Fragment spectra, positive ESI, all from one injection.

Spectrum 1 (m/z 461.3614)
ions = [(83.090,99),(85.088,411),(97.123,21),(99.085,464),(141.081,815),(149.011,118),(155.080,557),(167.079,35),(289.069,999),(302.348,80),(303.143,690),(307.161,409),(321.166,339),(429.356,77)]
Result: Composition C29H49O4+; not identified further. A better scan would help confirm this. Much of the strong signal is not assigned to this ion. tR 16.1 min.

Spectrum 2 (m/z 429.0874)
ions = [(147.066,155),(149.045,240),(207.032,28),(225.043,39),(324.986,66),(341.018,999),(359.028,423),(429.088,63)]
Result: Likely siloxane background ion. tR 16.2 min.

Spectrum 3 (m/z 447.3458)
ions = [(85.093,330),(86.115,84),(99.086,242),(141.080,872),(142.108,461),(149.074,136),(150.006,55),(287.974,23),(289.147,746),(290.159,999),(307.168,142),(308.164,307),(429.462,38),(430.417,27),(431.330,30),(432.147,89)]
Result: Best ion formula, uncertain: C28H47O4+. A better scan would help confirm this. Much of the strong signal is not assigned to this ion. tR 16.4 min.

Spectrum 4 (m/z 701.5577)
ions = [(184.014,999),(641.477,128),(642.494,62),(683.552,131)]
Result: Best ion formula, uncertain: C39H78N2O6P+. A better scan would help confirm this. tR 16.6 min.

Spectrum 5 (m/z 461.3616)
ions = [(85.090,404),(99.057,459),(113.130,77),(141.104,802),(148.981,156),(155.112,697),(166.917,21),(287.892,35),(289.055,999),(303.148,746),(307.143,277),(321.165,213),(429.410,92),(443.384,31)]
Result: Composition C29H49O4+; not identified further. A better scan would help confirm this. Much of the strong signal is not assigned to this ion. tR 16.6 min.

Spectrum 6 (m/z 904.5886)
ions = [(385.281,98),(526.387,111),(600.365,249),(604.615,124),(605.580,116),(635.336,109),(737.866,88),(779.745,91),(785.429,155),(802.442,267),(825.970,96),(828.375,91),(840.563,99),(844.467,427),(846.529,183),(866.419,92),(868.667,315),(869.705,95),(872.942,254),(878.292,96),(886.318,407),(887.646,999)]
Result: Best ion formula, uncertain: C47H87NO13P+. Much of the strong signal is not assigned to this ion. tR 16.8 min.

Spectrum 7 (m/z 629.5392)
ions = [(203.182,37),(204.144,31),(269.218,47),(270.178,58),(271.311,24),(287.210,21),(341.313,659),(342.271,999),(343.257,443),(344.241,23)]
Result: Best ion formula, uncertain: C41H71O4+. What was isolated is the M+2 isotope of that ion. tR 17.0 min.

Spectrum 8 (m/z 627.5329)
ions = [(91.054,205,"C7H7+"),(93.070,109,"C7H9+"),(95.085,310,"C7H11+"),(97.101,97,"C7H13+"),(105.070,173,"C8H9+"),(107.085,77,"C8H11+"),(109.101,172,"C8H13+"),(117.070,76,"C9H9+"),(119.085,230,"C9H11+"),(121.101,96,"C9H13+"),(123.117,103,"C9H15+"),(131.085,85,"C10H11+"),(133.101,192,"C10H13+"),(145.101,60,"C11H13+"),(147.117,99,"C11H15+"),(171.117,60,"C13H15+"),(203.179,204,"C15H23+"),(267.268,65,"C18H35O+"),(269.226,61,"C20H29+"),(341.305,999,"C21H41O3+"),(395.315,111,"C24H43O4+"),(627.534,410,"C41H71O4+ precursor")]
Result: Best ion formula, uncertain: C41H71O4+. tR 17.0 min.

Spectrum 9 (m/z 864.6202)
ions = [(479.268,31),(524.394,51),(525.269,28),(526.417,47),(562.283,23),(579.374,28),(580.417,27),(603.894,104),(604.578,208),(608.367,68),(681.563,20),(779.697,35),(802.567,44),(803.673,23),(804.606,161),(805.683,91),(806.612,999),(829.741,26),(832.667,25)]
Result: Best ion formula, uncertain: C46H90NO11S+. A better scan would help confirm this. tR 17.1 min.

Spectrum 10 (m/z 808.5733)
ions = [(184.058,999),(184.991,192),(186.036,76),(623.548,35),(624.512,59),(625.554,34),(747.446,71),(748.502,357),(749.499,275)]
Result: Best ion formula, uncertain: C46H81NO8P+. What was isolated is the M+2 isotope of that ion. tR 17.5 min.

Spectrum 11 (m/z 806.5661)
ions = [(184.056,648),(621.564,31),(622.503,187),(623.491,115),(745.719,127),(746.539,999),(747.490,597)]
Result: Best ion formula, uncertain: C46H81NO8P+. tR 17.5 min.

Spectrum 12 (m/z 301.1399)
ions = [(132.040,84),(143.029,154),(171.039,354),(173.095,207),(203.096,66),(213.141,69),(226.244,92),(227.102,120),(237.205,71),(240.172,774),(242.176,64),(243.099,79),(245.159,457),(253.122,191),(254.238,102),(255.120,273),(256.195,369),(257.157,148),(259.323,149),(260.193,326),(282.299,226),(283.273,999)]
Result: Best ion formula, uncertain: C16H22NaO4+. A better scan would help confirm this. tR 17.6 min.

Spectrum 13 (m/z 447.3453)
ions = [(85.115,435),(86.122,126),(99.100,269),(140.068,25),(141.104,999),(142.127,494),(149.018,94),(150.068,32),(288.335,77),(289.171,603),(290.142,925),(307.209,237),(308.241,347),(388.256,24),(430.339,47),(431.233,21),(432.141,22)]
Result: Best ion formula, uncertain: C28H47O4+. A better scan would help confirm this. Much of the strong signal is not assigned to this ion. tR 17.6 min.

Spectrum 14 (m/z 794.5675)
ions = [(184.059,999,"C8H10NO4+"),(610.574,49,"C38H76NO4+"),(611.500,39),(653.670,22),(733.665,31),(734.554,264),(735.513,225)]
Result: Ion C45H81NO8P+, likely [M+H]+ of C45H80NO8P; structure open. Likely class: Glycerophospholipids. A better scan would help confirm this. tR 17.9 min.

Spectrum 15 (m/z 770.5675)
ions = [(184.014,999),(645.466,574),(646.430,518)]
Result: Best ion formula, uncertain: C43H81NO8P+. Much of the strong signal is not assigned to this ion. tR 17.9 min.

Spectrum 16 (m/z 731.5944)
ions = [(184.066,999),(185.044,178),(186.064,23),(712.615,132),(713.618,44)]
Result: Best ion formula, uncertain: C41H82N2O6P+. What was isolated is the M+2 isotope of that ion. tR 18.4 min.

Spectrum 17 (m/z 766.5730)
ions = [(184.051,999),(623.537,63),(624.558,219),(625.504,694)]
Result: Best ion formula, uncertain: C44H81NO7P+. A better scan would help confirm this. tR 18.4 min.

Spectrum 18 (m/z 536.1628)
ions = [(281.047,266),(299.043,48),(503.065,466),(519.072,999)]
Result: Likely siloxane background ion. A better scan would help confirm this. tR 18.5 min.

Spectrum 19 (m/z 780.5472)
ions = [(146.982,913,"C2H5NaO4P+"),(184.073,322),(465.237,62,"C23H39NaO6P+"),(575.503,487,"C37H67O4+"),(597.485,999),(721.477,287,"C39H71NaO8P+"),(780.550,100,"C42H80NNaO8P+ precursor")]
Result: Ion C42H80NNaO8P+, likely [M+Na]+ of C42H80NO8P; structure open. Likely class: Glycerophospholipids. tR 18.9 min.

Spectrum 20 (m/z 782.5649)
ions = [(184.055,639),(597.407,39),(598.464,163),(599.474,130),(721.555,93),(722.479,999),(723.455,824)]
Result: Best ion formula, uncertain: C44H81NO8P+. A better scan would help confirm this. Much of the strong signal is not assigned to this ion. tR 18.9 min.

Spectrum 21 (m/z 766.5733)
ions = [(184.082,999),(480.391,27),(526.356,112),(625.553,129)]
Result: Best ion formula, uncertain: C44H81NO7P+. A better scan would help confirm this. tR 19.4 min.

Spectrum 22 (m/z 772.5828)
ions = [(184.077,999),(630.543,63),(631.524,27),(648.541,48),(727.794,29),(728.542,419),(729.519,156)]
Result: Composition C43H83NO8P+; not identified further. tR 19.5 min.

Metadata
Species: Homo sapiens
Material: plasma
Extract: modified Folch chloroform/methanol
Method: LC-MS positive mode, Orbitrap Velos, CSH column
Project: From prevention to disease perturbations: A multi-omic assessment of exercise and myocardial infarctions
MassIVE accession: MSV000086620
